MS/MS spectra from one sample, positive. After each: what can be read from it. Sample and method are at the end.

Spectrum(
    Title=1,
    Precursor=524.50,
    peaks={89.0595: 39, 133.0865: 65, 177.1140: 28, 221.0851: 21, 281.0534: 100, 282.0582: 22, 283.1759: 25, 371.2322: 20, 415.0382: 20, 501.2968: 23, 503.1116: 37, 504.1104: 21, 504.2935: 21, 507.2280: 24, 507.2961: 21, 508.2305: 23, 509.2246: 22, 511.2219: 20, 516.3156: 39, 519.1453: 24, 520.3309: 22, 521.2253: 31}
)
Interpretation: Likely siloxane background ion. This scan alone may not settle the call. RT = 9.8 min

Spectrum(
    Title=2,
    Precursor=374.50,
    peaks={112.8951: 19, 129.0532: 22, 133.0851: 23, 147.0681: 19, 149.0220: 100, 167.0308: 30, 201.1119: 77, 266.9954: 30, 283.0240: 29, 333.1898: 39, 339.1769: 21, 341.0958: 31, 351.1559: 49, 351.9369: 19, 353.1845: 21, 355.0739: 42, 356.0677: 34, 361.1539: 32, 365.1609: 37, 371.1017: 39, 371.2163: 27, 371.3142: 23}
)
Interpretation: Likely siloxane background ion. This scan alone may not settle the call. RT = 9.8 min

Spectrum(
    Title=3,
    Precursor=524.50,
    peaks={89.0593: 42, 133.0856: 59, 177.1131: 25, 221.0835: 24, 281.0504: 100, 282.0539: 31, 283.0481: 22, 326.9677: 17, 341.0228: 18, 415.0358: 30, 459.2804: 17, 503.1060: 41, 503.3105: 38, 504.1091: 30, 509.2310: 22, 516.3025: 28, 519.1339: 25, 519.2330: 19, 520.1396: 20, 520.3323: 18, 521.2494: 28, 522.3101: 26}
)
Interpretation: Likely siloxane background ion. This scan alone may not settle the call. RT = 9.8 min

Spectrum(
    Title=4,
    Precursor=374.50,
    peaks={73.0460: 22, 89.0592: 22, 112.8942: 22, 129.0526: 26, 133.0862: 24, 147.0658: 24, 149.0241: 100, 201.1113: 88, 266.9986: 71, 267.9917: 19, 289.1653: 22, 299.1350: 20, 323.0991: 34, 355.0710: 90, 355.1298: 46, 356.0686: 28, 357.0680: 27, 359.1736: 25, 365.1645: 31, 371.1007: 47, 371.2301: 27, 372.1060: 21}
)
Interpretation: Likely siloxane background ion. This scan alone may not settle the call. RT = 9.9 min

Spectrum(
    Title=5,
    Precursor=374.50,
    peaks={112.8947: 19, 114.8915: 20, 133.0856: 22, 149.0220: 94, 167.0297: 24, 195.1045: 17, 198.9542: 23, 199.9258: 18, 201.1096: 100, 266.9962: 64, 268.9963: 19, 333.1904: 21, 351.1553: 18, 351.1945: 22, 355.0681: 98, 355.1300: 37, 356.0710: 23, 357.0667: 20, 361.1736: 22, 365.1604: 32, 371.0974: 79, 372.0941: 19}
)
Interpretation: Likely siloxane background ion. This scan alone may not settle the call. RT = 9.8 min

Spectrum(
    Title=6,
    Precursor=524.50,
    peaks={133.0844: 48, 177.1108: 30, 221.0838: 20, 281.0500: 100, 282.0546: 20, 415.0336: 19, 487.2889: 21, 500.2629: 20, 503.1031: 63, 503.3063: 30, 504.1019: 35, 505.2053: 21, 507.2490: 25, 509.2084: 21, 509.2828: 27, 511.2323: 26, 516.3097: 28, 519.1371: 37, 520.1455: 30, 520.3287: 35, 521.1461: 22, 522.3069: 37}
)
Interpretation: Likely siloxane background ion. This scan alone may not settle the call. RT = 9.9 min

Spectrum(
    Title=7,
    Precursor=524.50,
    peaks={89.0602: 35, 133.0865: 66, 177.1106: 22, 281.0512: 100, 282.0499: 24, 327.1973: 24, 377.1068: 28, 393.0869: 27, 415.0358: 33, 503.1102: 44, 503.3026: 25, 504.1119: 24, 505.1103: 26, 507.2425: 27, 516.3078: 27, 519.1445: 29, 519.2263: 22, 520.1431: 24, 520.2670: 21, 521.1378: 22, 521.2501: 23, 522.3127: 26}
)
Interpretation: Likely siloxane background ion. This scan alone may not settle the call. RT = 9.9 min

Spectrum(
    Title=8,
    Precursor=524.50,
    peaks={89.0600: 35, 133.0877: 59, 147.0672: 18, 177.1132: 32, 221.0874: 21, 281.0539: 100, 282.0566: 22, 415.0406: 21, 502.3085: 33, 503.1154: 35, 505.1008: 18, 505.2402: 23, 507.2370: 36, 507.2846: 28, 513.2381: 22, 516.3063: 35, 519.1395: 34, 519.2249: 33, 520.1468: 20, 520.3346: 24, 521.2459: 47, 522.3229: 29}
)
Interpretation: Likely siloxane background ion. This scan alone may not settle the call. RT = 9.8 min

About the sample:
Organism: Homo sapiens
MS platform: TripleTOF 5600+
Study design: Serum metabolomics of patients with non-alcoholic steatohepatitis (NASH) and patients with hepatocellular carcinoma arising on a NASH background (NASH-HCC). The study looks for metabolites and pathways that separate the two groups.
Method: SWATH positive mode
Material: serum
Clinical group: NASH with hepatocellular carcinoma
Project: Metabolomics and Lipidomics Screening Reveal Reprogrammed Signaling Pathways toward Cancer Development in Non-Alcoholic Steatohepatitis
Tags: NASH, HCC, Cancer, Metabolomics
